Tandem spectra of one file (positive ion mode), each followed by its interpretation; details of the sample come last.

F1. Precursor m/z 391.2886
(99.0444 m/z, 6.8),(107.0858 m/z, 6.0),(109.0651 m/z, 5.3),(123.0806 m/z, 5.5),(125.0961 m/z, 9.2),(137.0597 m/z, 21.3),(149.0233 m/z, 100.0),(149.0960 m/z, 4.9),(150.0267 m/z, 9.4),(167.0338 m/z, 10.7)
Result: Low-mass fragments fit 109.0651 C7H9O+, 107.0858 C8H11+, 99.0444 C5H7O2+. Ranked ion formulas (unconfirmed): C21H43O4S+ (score 0.08, explains 95%). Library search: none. Observed at 3.2 min.

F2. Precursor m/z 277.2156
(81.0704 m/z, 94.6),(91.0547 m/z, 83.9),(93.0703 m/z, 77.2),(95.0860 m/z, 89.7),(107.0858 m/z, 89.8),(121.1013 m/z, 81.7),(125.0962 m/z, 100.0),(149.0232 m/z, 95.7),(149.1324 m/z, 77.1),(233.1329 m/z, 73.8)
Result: Low-mass fragments fit 149.1324 C11H17+, 107.0858 C8H11+, 95.0860 C7H11+, 93.0703 C7H9+, 91.0547 C7H7+, 81.0704 C6H9+. Often a marker: 91.0547 (benzyl or tropylium); isomers are possible. No formula scored well. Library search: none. Observed at 4.4 min.

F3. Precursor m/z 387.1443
(99.0445 m/z, 53.9) = C5H7O2+,(107.0871 m/z, 35.4),(125.0963 m/z, 47.4),(137.0597 m/z, 100.0) = C8H9O2+,(167.0703 m/z, 86.1) = C9H11O3+,(181.0495 m/z, 43.0) = C9H9O4+,(277.2159 m/z, 38.3),(337.1064 m/z, 46.4) = C20H17O5+ loss of CH6O2,(351.2159 m/z, 78.4),(387.1418 m/z, 83.6) = C21H23O7+ (precursor)
Result: Best ion formula, uncertain: C21H23O7+. Observed at 3.7 min.

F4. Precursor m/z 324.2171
(76.0399 m/z, 79.7) = C2H6NO2+,(93.0703 m/z, 42.9) = C7H9+,(95.0859 m/z, 70.8) = C7H11+,(107.0858 m/z, 49.4) = C8H11+,(125.0961 m/z, 47.1),(182.1174 m/z, 48.2) = C10H16NO2+ loss of C8H14O2,(189.1120 m/z, 97.0) = C9H17O4+ loss of C9H13N,(249.1845 m/z, 100.0) = C16H25O2+ loss of C2H5NO2,(268.1957 m/z, 49.0),(324.2155 m/z, 42.7) = C18H30NO4+ (precursor)
Result: A weak lead: FA 16:3;O amide of glycine, C18H29NO4, [M+H]+. Observed at 4.1 min.

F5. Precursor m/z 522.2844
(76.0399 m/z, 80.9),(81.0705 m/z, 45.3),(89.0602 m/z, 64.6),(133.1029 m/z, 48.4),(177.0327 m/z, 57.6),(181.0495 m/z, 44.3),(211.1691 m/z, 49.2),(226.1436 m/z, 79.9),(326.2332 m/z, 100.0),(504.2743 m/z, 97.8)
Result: Losses from the precursor: H2O to 504.2743. Low-mass fragments fit 89.0602 C4H9O2+, 81.0705 C6H9+, 76.0399 C2H6NO2+. Often a marker: 89.0602 (polyethylene glycol unit); isomers are possible. No formula scored well. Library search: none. Observed at 3.1 min.

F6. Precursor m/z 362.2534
(76.0399 m/z, 76.0) = C2H6NO2+,(81.0704 m/z, 36.9) = C6H9+,(93.0703 m/z, 22.8) = C7H9+,(95.0859 m/z, 43.1) = C7H11+,(109.1015 m/z, 39.9) = C8H13+,(121.1014 m/z, 23.9),(167.0702 m/z, 100.0) = C9H11O3+ loss of C9H25NO3,(233.1898 m/z, 23.5) = C16H25O+ loss of C2H11NO5,(251.2002 m/z, 61.8) = C16H27O2+ loss of C2H9NO4,(326.2321 m/z, 39.8) = C18H32NO4+ loss of 2 H2O
Result: C18H36NO6+; most likely C18H35NO6 as [M+H]+. No structure assigned. Observed at 3.5 min.
Chance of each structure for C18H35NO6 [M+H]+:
O=C(O)CNC(=O)CCCCCCCC(O)C(O)CCCCCCO (in silico) 19%
something else 81%

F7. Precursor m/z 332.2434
(76.0399 m/z, 100.0) = C2H6NO2+,(81.0705 m/z, 35.6) = C6H9+,(95.0860 m/z, 41.6) = C7H11+,(109.0650 m/z, 27.9) = C7H9O+,(109.1016 m/z, 28.6) = C8H13+,(137.0597 m/z, 62.9) = C8H9O2+ loss of C9H25NO3,(167.0702 m/z, 63.2) = C9H11O3+ loss of C8H23NO2,(203.1795 m/z, 32.0) = C15H23+ loss of C2H11NO5,(279.1953 m/z, 38.5) = C17H27O3+ loss of 2 H2O + NH3,(296.2215 m/z, 48.3) = C17H30NO3+ loss of 2 H2O
Result: C17H34NO5+; most likely C17H33NO5 as [M+H]+. No structure assigned. Observed at 3.2 min.

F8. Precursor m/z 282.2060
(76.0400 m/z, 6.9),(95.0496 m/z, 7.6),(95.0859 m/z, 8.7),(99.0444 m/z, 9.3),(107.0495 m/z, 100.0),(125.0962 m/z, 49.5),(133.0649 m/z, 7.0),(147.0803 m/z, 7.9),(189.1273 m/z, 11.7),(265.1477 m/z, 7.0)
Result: Ranked ion formulas (unconfirmed): C16H28NO3+ (score 0.87, explains 89%). Top candidate: [M+H]+ of C16H27NO3. Under C16H28NO3+: main product ions: 189.1273 C13H17O+, 147.0803 C10H11O+, 133.0649 C9H9O+, 107.0495 C7H7O+, 99.0444 C5H7O2+, 95.0859 C7H11+, 95.0496 C6H7O+, 76.0400 C2H6NO2+. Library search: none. Observed at 3.4 min.

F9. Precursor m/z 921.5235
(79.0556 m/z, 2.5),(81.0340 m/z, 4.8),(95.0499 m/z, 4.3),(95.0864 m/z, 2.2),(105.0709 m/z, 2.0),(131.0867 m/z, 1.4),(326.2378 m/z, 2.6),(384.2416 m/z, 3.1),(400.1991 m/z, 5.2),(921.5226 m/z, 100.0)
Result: Best ion formula, uncertain: C40H82NaO21+. This ion alone may not settle the call. Observed at 2.9 min.

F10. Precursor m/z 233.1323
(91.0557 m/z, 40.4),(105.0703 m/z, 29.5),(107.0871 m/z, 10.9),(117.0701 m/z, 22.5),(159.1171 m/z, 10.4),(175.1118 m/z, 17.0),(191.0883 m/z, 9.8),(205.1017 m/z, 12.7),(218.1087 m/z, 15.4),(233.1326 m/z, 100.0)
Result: Composition C18H17+; not identified further. Observed at 3.8 min.

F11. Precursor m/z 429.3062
(83.0861 m/z, 14.4) = C6H11+,(89.0602 m/z, 21.6),(99.0445 m/z, 15.3) = C5H7O2+,(125.0961 m/z, 19.2),(143.1178 m/z, 86.8) = C7H15N2O+,(149.0596 m/z, 100.0) = C9H9O2+,(193.0858 m/z, 16.6) = C11H13O3+,(261.2171 m/z, 15.1) = C13H29N2O3+ loss of C8H12N2O2,(311.2075 m/z, 33.2) = C15H27N4O3+ loss of C6H14O2,(429.3065 m/z, 44.3) = C21H41N4O5+ (precursor)
Result: Best ion formula, uncertain: C21H41N4O5+. This spectrum alone may not be enough to confirm it. Observed at 3.9 min.

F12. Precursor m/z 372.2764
(76.0400 m/z, 100.0) = C2H6NO2+,(81.0705 m/z, 77.5) = C6H9+,(93.0703 m/z, 36.0) = C7H9+,(95.0860 m/z, 80.1) = C7H11+,(99.0809 m/z, 36.9) = C6H11O+,(107.0859 m/z, 35.5) = C8H11+,(109.1015 m/z, 46.5) = C8H13+,(121.1013 m/z, 34.4),(261.2213 m/z, 37.8) = C18H29O+ loss of C2H9NO4,(279.2317 m/z, 87.5) = C18H31O2+ loss of C2H7NO3
Result: Best ion formula, uncertain: C20H38NO5+. Observed at 4.3 min.

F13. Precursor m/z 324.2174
(76.0399 m/z, 69.6) = C2H6NO2+,(95.0859 m/z, 58.1) = C7H11+,(99.0444 m/z, 91.8) = C5H7O2+,(107.0859 m/z, 60.8) = C8H11+,(109.0651 m/z, 56.9) = C7H9O+,(123.0806 m/z, 78.2),(125.0962 m/z, 63.3),(137.0961 m/z, 58.6) = C9H13O+ loss of C9H17NO3,(249.1848 m/z, 100.0) = C16H25O2+ loss of C2H5NO2,(307.1955 m/z, 59.6)
Result: Best ion formula, uncertain: C18H30NO4+. This ion alone may not settle the call. Observed at 3.1 min.

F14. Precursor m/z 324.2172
(76.0399 m/z, 99.5) = C2H6NO2+,(81.0704 m/z, 82.6) = C6H9+,(93.0703 m/z, 63.0) = C7H9+,(95.0859 m/z, 77.3) = C7H11+,(107.0858 m/z, 60.6) = C8H11+,(111.0807 m/z, 68.3) = C7H11O+,(121.1013 m/z, 71.8),(133.1012 m/z, 63.6) = C10H13+ loss of C8H17NO4,(249.1845 m/z, 100.0) = C16H25O2+ loss of C2H5NO2,(307.1679 m/z, 60.2)
Result: A weak lead: FA 16:3;O amide of glycine, C18H29NO4, [M+H]+. Observed at 2.8 min.

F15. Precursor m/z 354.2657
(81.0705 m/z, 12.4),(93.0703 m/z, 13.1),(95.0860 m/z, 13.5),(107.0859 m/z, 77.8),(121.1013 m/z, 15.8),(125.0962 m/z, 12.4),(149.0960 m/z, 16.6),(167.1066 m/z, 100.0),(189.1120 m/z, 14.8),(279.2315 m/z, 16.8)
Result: Low-mass fragments fit 149.0960 C10H13O+, 107.0859 C8H11+, 95.0860 C7H11+, 93.0703 C7H9+, 81.0705 C6H9+. No formula scored well. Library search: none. Observed at 4.4 min.

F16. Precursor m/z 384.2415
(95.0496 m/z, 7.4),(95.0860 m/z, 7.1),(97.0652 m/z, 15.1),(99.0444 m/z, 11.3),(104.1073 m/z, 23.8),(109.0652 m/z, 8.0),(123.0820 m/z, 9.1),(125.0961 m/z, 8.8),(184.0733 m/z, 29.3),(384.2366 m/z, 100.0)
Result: Low-mass fragments fit 109.0652 C7H9O+, 104.1073 C5H14NO+, 99.0444 C5H7O2+, 97.0652 C6H9O+, 95.0860 C7H11+, 95.0496 C6H7O+. Often a marker: 104.1073 (choline); isomers are possible. Ranked ion formulas (unconfirmed): C17H38NO6S+ (score 0.13, explains 83%). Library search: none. Observed at 3.2 min.

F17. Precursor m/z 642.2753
(151.0391 m/z, 4.7) = C8H7O3+,(155.0701 m/z, 3.1),(181.0495 m/z, 100.0) = C9H9O4+,(182.0529 m/z, 10.4),(184.0731 m/z, 2.7),(199.0601 m/z, 7.5) = C9H11O5+,(265.1432 m/z, 19.1) = C15H21O4+,(266.1469 m/z, 3.4),(325.0915 m/z, 4.4) = C15H17O8+,(343.1022 m/z, 8.3) = C15H19O9+
Result: Tentatively COc1cc(C(=O)OCC2OC(OC3CC4(C)COC(C)(C3)C4(O)C=CC(C)=CC(=O)O)C(O)C(O)C2O)cc(OC)c1O or a related isomer (C30H40O14, [M+NH4]+). Observed at 3.0 min.
Chance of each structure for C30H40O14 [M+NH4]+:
COc1cc(C(=O)OCC2OC(OC3CC4(C)COC(C)(C3)C4(O)C=CC(C)=CC(=O)O)C(O)C(O)C2O)cc(OC)c1O 57%
something else 43%

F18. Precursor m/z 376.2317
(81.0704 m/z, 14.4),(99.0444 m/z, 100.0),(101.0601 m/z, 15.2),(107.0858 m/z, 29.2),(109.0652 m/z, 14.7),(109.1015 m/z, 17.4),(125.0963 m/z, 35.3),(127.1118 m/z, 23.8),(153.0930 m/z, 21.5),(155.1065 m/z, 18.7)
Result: Ranked ion formulas (unconfirmed): C16H35NNaO7+ (score 0.57, explains 90%); C18H34NO7+ (score 0.35, explains 90%). Top candidate: [M+Na]+ of C16H35NO7. Under C16H35NNaO7+: peaks explained: 155.1065 C9H15O2+, 127.1118 C8H15O+, 109.1015 C8H13+, 109.0652 C7H9O+, 107.0858 C8H11+, 101.0601 C5H9O2+, 99.0444 C5H7O2+, 81.0704 C6H9+. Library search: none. Observed at 3.7 min.

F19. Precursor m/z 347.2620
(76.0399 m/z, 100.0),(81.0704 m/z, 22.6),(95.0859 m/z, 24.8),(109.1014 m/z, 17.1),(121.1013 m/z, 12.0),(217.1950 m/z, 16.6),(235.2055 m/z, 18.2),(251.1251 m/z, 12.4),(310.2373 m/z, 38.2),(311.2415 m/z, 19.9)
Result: Best ion formula, uncertain: C18H36NO5+. What was isolated is the M+1 isotope of that ion. Observed at 3.5 min.

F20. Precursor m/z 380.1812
(150.0661 m/z, 5.0) = C7H8N3O+,(248.1390 m/z, 100.0) = C13H18N3O2+ (*n1ccc2ncc(CC(=O)CCCCC)n2c1=O),(249.1422 m/z, 17.7),(250.1446 m/z, 1.2)
Result: Likely CCCCCC(=O)Cc1cnc2ccn(C3OC(CO)C(O)C3O)c(=O)n12 (C18H25N3O6, [M+H]+). Observed at 2.7 min.
Chance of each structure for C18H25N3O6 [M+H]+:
CCCCCC(=O)Cc1cnc2ccn(C3OC(CO)C(O)C3O)c(=O)n12 76%
something else 24%

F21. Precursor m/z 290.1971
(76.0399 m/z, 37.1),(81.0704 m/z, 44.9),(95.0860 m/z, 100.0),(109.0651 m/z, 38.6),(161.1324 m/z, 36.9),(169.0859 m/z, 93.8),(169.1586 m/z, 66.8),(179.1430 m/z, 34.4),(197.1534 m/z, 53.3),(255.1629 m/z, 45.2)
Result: Low-mass fragments fit 169.1586 C11H21O+, 95.0860 C7H11+, 81.0704 C6H9+, 76.0399 C2H6NO2+. Ranked ion formulas (unconfirmed): C14H28NO5+ (score 0.23, explains 70%). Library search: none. Observed at 3.1 min.

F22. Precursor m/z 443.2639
(99.0445 m/z, 37.4) = C5H7O2+,(107.0858 m/z, 44.5) = C8H11+,(125.0963 m/z, 55.3),(149.0597 m/z, 57.1) = C9H9O2+,(163.0754 m/z, 43.1) = C10H11O2+,(163.1117 m/z, 63.3) = C11H15O+,(206.0456 m/z, 53.1),(217.1432 m/z, 94.4) = C11H21O4+,(227.1276 m/z, 100.0) = C12H19O4+,(240.2320 m/z, 85.2)
Result: C23H39O8+; most likely C23H38O8 as [M+H]+. No structure assigned. Observed at 4.2 min.

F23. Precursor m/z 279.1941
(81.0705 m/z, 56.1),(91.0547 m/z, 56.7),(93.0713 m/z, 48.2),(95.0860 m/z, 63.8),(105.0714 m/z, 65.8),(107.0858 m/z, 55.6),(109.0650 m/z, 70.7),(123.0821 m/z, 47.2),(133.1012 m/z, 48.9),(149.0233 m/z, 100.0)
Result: Low-mass fragments fit 133.1012 C10H13+, 109.0650 C7H9O+, 107.0858 C8H11+, 95.0860 C7H11+, 91.0547 C7H7+, 81.0705 C6H9+. Often a marker: 91.0547 (benzyl or tropylium); isomers are possible. No formula scored well. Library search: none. Observed at 4.2 min.

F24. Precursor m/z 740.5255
(76.0399 m/z, 21.0) = C2H6NO2+,(109.1015 m/z, 12.0) = C8H13+,(233.1898 m/z, 14.5) = C16H25O+,(251.2003 m/z, 33.8) = C16H27O2+,(280.2270 m/z, 11.7) = C17H30NO2+,(308.2218 m/z, 25.9) = C18H30NO3+,(326.2323 m/z, 100.0) = C18H32NO4+,(327.2356 m/z, 22.7),(344.2429 m/z, 26.4) = C18H34NO5+,(362.2534 m/z, 44.7) = C18H36NO6+
Result: C36H74N3O12+; most likely C18H35NO6 as [2M+NH4]+. No structure assigned. Likely class: Carboxylic acids and derivatives. This ion alone may not settle the call. Observed at 2.9 min.

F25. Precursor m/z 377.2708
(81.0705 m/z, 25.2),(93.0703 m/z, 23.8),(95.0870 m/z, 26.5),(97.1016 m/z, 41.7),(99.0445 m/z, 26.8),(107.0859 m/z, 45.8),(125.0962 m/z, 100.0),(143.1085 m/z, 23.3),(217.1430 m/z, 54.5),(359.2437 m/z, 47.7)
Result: Low-mass fragments fit 107.0859 C8H11+, 99.0445 C5H7O2+, 97.1016 C7H13+, 93.0703 C7H9+, 81.0705 C6H9+. No formula scored well. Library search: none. Observed at 3.7 min.

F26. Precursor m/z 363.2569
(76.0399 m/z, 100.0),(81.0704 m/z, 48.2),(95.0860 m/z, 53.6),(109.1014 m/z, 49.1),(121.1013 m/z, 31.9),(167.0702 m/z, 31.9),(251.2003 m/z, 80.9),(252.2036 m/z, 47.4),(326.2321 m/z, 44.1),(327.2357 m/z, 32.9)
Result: C18H36NO6+; most likely C18H35NO6 as [M+H]+. No structure assigned. What was isolated is the M+1 isotope of that ion. Observed at 3.2 min.

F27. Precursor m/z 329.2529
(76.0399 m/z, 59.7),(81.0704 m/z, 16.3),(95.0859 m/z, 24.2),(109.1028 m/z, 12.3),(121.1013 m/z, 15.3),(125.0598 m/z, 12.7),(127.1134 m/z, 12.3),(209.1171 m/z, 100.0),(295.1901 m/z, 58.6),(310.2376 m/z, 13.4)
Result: Low-mass fragments fit 125.0598 C7H9O2+, 95.0859 C7H11+, 81.0704 C6H9+, 76.0399 C2H6NO2+. No formula scored well. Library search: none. Observed at 3.5 min.

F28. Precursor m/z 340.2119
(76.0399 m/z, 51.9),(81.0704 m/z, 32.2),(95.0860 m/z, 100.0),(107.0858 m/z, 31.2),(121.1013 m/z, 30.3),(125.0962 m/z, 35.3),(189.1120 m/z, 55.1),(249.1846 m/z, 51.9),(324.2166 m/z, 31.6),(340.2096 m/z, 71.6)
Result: Ranked ion formulas (unconfirmed): C18H30NO5+ (score 0.89, explains 100%). Under C18H30NO5+: fragments: 249.1846 C16H25O2+, 189.1120 C9H17O4+, 107.0858 C8H11+, 95.0860 C7H11+, 81.0704 C6H9+, 76.0399 C2H6NO2+. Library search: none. Observed at 2.9 min.

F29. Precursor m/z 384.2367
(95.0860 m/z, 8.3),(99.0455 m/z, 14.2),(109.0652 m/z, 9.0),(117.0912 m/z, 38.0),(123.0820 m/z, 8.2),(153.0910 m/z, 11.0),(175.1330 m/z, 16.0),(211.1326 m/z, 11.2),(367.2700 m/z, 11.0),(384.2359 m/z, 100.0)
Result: Low-mass fragments fit 117.0912 C6H13O2+, 109.0652 C7H9O+, 95.0860 C7H11+. No formula scored well. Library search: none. Observed at 3.3 min.

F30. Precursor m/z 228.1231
(95.0496 m/z, 5.1) = C6H7O+ loss of C5H11NO3,(95.0860 m/z, 3.4),(105.0338 m/z, 55.5) = C7H5O+ benzoyl,(109.1014 m/z, 4.2) = C8H13+ loss of C3H5NO4,(149.0597 m/z, 100.0) = C9H9O2+ (*CCOC(=O)c1ccccc1),(150.0630 m/z, 12.1),(163.0276 m/z, 7.4),(197.0120 m/z, 10.7),(207.0538 m/z, 4.9),(215.0224 m/z, 3.4)
Result: Likely 2-(2-Hydroxyethoxy)ethyl benzoate, O=C(OCCOCCO)c1ccccc1 (C11H14O4, [M+NH4]+). Observed at 3.0 min.
Chance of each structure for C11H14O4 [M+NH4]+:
2-(2-Hydroxyethoxy)ethyl benzoate, O=C(OCCOCCO)c1ccccc1 80%
something else 20%

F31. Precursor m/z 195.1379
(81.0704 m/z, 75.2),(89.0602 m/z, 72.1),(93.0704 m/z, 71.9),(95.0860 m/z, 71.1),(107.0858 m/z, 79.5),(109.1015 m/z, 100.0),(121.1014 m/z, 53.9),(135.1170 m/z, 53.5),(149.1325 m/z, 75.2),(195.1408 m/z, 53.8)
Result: Losses from the precursor: CH2O2 to 149.1325, C2H4O2 to 135.1170. Low-mass fragments fit 149.1325 C11H17+, 135.1170 C10H15+, 109.1015 C8H13+, 107.0858 C8H11+, 95.0860 C7H11+, 93.0704 C7H9+, 89.0602 C4H9O2+, 81.0704 C6H9+. Often a marker: 89.0602 (polyethylene glycol unit); isomers are possible. No formula scored well. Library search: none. Observed at 4.3 min.

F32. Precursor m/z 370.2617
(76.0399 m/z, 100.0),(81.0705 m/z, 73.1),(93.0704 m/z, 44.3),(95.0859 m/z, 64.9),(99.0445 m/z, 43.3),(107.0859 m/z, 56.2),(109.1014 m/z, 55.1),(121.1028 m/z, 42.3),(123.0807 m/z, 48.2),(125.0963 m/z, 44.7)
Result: Low-mass fragments fit 109.1014 C8H13+, 107.0859 C8H11+, 99.0445 C5H7O2+, 95.0859 C7H11+, 93.0704 C7H9+, 81.0705 C6H9+, 76.0399 C2H6NO2+. No formula scored well. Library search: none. Observed at 3.5 min.

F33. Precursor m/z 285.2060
(97.0652 m/z, 66.8) = C6H9O+ loss of C10H20O3,(125.0598 m/z, 96.3) = C7H9O2+ loss of C9H20O2,(163.1116 m/z, 87.2),(181.1222 m/z, 89.4) = C11H17O2+ loss of C5H12O2,(184.1695 m/z, 62.3),(209.1170 m/z, 79.5),(249.1846 m/z, 83.8) = C16H25O2+ loss of 2 H2O,(251.1274 m/z, 83.8),(267.1950 m/z, 63.7) = C16H27O3+ loss of H2O,(269.1378 m/z, 100.0)
Result: Composition C16H29O4+; not identified further. Observed at 2.9 min.

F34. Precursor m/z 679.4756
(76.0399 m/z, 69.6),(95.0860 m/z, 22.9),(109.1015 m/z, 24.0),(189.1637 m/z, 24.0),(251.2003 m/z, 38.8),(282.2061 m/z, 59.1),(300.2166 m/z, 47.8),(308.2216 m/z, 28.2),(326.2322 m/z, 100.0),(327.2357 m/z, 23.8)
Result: Low-mass fragments fit 109.1015 C8H13+, 95.0860 C7H11+, 76.0399 C2H6NO2+. No formula scored well. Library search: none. Observed at 2.9 min.

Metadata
Species: Homo sapiens
MS platform: Q Exactive
Preparation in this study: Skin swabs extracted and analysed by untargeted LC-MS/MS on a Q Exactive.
Material: skin swab
Study: MS Person Group 2
